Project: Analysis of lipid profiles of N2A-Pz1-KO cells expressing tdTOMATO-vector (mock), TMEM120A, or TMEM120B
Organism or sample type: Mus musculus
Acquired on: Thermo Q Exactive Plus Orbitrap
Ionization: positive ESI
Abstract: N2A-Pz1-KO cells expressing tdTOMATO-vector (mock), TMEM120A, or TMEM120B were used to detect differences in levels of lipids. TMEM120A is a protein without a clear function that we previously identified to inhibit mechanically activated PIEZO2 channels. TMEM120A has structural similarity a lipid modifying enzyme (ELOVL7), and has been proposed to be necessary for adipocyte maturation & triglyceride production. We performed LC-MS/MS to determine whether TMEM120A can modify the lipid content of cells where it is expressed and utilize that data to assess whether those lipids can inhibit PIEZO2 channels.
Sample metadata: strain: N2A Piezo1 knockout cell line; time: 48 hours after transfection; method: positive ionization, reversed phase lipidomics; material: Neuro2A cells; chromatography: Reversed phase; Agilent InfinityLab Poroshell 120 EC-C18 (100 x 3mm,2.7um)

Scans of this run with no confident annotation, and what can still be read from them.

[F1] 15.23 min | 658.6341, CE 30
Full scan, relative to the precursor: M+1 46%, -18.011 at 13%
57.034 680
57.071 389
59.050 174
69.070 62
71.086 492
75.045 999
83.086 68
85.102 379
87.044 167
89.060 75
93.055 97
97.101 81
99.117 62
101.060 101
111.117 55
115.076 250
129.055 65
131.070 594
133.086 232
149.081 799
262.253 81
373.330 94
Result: Fragments with one fitting formula: 133.086 C6H13O3+, 131.070 C6H11O3+, 129.055 C6H9O3+, 115.076 C6H11O2+, 111.117 C8H15+, 101.060 C5H9O2+, 99.117 C7H15+, 97.101 C7H13+, 93.055 C3H9O3+, 89.060 C4H9O2+, 87.044 C4H7O2+, 85.102 C6H13+, 83.086 C6H11+, 75.045 C3H7O2+, 71.086 C5H11+, 69.070 C5H9+. Possible markers: 133.086 (polyethylene glycol unit). No confident formula. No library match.

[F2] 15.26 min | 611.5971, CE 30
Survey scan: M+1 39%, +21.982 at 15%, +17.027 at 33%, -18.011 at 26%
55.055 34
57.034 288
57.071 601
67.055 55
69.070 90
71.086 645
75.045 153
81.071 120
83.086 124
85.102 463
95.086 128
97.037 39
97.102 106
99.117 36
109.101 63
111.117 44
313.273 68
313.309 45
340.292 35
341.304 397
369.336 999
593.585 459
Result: Composition C39H79O4+; not identified further. Likely class: Glycerolipids.
Fragment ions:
m/z 111.117 C8H15+
m/z 109.101 C8H13+
m/z 97.102 C7H13+
m/z 95.086 C7H11+
m/z 85.102 C6H13+
m/z 83.086 C6H11+
m/z 81.071 C6H9+
m/z 75.045 C3H7O2+
m/z 71.086 C5H11+
m/z 69.070 C5H9+
m/z 67.055 C5H7+
m/z 57.071 C4H9+
m/z 57.034 C3H5O+

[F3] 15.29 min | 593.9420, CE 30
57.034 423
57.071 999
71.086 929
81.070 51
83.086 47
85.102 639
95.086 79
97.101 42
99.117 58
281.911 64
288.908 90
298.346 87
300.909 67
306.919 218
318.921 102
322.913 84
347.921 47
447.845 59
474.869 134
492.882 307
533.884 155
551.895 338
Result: Reads as inorganic or metal-containing ion. The spectrum may be mixed.

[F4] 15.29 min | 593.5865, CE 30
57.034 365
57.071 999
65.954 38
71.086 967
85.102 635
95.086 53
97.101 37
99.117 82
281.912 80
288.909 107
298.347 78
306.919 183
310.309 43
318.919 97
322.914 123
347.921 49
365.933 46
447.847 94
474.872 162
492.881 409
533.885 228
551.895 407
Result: Best ion formula, uncertain: C39H77O3+. The spectrum may be mixed.
Fragment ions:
m/z 99.117 C7H15+
m/z 95.086 C7H11+
m/z 85.102 C6H13+
m/z 71.086 C5H11+
m/z 57.071 C4H9+
m/z 57.034 C3H5O+

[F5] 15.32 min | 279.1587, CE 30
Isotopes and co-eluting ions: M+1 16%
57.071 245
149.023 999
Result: C16H23O4+; most likely C16H22O4 as [M+H]+. No structure assigned. Likely class: Benzene and substituted derivatives.
Fragment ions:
m/z 149.023 C8H5O3+ (loss of C8H18O)
m/z 57.071 C4H9+
Candidates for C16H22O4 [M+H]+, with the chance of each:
Dibutyl phthalate, CCCCOC(=O)c1ccccc1C(=O)OCCCC (0.30)
Diisobutyl phthalate, CC(C)COC(=O)c1ccccc1C(=O)OCC(C)C (0.11)
not listed (0.59)

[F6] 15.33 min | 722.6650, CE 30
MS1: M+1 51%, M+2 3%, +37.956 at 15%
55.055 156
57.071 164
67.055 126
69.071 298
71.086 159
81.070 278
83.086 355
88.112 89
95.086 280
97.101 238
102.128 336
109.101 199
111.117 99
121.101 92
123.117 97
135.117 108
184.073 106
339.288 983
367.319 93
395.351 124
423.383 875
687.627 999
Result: Composition C45H88NO5+; not identified further.

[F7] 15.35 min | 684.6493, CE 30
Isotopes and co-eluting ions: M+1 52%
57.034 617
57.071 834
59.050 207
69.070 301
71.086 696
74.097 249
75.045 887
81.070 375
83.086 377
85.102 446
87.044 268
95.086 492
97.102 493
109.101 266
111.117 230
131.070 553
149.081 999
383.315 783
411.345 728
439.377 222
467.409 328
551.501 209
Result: Best ion formula, uncertain: C42H86NO5+.
Fragment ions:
m/z 149.081 C6H13O4+
m/z 131.070 C6H11O3+
m/z 111.117 C8H15+
m/z 109.101 C8H13+
m/z 97.102 C7H13+
m/z 95.086 C7H11+
m/z 87.044 C4H7O2+
m/z 85.102 C6H13+
m/z 83.086 C6H11+
m/z 81.070 C6H9+
m/z 75.045 C3H7O2+
m/z 71.086 C5H11+
m/z 69.070 C5H9+
m/z 59.050 C3H7O+
m/z 57.071 C4H9+
m/z 57.034 C3H5O+

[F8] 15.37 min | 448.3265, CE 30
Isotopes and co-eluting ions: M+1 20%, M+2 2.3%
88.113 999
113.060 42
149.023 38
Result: Fragments with one fitting formula: 88.113 C5H14N+. Candidate ion formulas, none certain: C23H46NO7+ 0.81. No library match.
